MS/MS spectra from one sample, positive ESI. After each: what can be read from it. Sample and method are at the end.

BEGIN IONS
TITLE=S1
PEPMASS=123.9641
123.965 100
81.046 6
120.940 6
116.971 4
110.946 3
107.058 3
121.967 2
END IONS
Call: Reads as inorganic or metal-containing ion. (p = 0.65). Retention 616 s.

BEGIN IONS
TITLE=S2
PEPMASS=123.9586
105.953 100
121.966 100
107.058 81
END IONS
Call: Reads as inorganic or metal-containing ion. (p = 0.80). Retention 609 s.

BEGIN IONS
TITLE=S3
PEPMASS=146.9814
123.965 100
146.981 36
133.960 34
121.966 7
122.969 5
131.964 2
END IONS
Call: Reads as inorganic or metal-containing ion. (p = 0.80). Retention 611 s.

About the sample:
Sample origin: Homo sapiens
MS platform: maXis impact HD
Sample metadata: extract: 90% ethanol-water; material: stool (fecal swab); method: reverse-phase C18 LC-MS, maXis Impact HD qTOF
Title: American Gut Phase 1 - Metabolomics
Keywords: human, stool, fecal, metabolome
